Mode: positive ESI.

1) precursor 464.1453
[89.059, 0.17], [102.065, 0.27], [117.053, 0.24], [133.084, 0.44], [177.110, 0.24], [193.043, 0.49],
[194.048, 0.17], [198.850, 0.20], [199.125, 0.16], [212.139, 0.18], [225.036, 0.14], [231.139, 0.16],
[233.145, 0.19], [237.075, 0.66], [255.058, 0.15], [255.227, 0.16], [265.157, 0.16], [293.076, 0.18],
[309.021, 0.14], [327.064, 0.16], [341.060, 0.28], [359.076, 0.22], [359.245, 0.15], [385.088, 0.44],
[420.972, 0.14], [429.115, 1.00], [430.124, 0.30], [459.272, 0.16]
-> By mass alone: 117.053 C5H9O3+, 89.059 C4H9O2+. Often a marker: 89.059 (polyethylene glycol unit); isomers are possible. Observed at 252 s.

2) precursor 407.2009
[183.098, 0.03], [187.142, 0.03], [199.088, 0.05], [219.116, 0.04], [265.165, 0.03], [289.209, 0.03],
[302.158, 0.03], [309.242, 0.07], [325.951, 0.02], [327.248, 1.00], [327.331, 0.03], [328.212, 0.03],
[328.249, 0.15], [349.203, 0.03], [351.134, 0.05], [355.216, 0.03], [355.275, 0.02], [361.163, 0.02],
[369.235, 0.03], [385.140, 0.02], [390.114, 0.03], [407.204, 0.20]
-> Likely formula C17H36O7S ([M+Na]+, ion C17H36NaO7S+). Observed at 347 s.
Peak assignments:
- 407.204 = precursor
- 327.248 = C17H36NaO4+ (SO3 lost)
- 309.242 = C17H34NaO3+ (H2O4S lost)
Candidates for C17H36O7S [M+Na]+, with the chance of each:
- 2-[2-(2-undecoxyethoxy)ethoxy]ethyl hydrogen sulfate, CCCCCCCCCCCOCCOCCOCCOS(=O)(=O)O (0.46)
- not listed (0.54)

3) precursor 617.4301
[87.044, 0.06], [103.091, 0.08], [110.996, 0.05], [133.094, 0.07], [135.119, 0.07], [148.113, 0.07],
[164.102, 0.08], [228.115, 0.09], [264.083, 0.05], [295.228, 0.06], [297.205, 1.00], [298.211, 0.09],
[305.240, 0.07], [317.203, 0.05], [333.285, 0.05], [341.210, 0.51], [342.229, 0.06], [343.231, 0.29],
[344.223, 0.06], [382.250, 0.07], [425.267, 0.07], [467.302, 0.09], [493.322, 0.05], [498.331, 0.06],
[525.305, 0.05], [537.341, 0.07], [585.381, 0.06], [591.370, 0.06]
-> By mass alone: 135.119 C10H15+, 87.044 C4H7O2+. Observed at 345 s.

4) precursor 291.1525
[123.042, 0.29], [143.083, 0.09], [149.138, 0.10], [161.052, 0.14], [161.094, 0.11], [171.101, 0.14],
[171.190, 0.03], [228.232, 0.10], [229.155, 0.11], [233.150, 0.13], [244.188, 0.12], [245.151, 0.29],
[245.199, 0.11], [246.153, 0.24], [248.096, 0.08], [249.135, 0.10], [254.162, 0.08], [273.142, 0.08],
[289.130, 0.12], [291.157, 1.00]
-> Losses from the precursor: H2O to 273.142. By mass alone: 149.138 C5H17N4O+. Observed at 244 s.

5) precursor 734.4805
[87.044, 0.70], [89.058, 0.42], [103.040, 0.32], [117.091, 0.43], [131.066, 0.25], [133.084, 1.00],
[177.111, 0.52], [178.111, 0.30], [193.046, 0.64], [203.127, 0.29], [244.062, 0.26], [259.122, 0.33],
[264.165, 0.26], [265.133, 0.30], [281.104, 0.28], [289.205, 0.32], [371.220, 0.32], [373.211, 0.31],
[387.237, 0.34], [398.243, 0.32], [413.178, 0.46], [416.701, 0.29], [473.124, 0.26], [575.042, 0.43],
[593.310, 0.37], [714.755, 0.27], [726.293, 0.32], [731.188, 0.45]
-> By mass alone: 89.058 C4H9O2+, 87.044 C4H7O2+. Often a marker: 89.058 (polyethylene glycol unit); isomers are possible. Observed at 273 s.

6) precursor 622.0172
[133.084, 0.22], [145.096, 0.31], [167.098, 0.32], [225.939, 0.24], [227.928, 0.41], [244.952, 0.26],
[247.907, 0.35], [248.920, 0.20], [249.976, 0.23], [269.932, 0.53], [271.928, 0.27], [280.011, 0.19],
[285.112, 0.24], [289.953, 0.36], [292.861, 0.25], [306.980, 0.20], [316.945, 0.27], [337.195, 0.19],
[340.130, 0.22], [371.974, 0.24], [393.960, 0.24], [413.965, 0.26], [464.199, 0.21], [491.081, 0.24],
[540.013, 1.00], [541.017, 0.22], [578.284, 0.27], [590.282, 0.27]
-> By mass alone: 145.096 C6H13N2O2+. Observed at 153 s.

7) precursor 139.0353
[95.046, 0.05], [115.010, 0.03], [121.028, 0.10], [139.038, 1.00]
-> Best ion formula, uncertain: C5H8NaO3+. Observed at 96 s.
Peak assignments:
- 139.038 = precursor
- 121.028 = C5H6NaO2+ (H2O lost)
- 95.046 = C4H8NaO+ (CO2 lost)
Candidates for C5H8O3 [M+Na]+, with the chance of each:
- Levulinic acid, CC(=O)CCC(=O)O (0.34)
- not listed (0.66)

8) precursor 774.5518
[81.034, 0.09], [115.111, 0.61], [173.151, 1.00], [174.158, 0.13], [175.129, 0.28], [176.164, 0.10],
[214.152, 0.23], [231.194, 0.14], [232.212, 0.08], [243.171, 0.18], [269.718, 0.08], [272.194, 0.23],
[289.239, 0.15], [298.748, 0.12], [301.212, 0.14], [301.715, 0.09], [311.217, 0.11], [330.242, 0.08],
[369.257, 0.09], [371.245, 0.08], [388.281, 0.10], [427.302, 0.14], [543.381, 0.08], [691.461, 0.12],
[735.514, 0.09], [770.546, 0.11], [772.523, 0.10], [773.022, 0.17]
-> By mass alone: 174.158 C8H20N3O+. Observed at 510 s.

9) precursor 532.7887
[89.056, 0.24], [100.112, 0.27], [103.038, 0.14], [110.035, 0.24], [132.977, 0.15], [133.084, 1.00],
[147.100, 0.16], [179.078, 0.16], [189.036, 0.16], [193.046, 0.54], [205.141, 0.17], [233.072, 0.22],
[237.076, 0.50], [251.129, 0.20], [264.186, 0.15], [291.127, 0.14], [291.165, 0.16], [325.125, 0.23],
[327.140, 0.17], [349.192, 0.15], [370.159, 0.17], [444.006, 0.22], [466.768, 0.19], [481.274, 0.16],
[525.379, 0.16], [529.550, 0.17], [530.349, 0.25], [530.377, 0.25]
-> By mass alone: 103.038 C4H7O3+, 100.112 C6H14N+. Observed at 239 s.

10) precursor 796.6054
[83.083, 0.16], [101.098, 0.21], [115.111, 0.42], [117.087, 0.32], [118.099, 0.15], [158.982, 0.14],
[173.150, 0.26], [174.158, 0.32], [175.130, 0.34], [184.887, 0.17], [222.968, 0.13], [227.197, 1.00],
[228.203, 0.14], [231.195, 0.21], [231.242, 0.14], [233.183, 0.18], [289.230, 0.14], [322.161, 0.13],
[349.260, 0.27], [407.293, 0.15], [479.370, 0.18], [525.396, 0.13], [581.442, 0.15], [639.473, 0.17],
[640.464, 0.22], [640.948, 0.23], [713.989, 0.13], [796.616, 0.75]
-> By mass alone: 118.099 C4H12N3O+, 101.098 C6H13O+. Observed at 541 s.

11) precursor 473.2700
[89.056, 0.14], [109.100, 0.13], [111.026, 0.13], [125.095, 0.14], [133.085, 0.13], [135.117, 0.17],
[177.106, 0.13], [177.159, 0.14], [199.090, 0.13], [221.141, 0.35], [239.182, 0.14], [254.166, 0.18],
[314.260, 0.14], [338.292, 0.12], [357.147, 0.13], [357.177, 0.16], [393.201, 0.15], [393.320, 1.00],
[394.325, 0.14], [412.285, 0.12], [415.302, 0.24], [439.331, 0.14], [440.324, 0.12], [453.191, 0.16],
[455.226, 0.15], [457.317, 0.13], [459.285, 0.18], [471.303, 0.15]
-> Best ion formula, uncertain: C20H37N6O7+. The call may need more than this one scan. Observed at 355 s.

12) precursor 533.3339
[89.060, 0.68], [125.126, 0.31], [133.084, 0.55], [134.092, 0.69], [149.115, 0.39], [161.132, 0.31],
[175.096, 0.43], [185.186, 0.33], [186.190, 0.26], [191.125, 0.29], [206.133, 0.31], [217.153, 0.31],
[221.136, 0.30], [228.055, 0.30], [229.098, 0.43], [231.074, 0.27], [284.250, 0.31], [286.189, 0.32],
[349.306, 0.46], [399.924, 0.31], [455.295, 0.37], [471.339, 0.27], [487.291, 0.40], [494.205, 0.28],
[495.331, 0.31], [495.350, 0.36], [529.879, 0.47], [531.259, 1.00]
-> Losses from the precursor: C2H6O to 487.291. By mass alone: 149.115 C7H17O3+, 89.060 C4H9O2+. Often a marker: 89.060 (polyethylene glycol unit); isomers are possible. Observed at 445 s.

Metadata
Organism or sample type: Homo sapiens
Mass spectrometer: maXis
Preparation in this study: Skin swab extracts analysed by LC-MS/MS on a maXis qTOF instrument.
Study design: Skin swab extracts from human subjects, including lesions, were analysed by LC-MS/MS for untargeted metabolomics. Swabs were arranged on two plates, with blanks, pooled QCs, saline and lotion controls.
Sample metadata: material: skin swab extract
Study: skin swabs
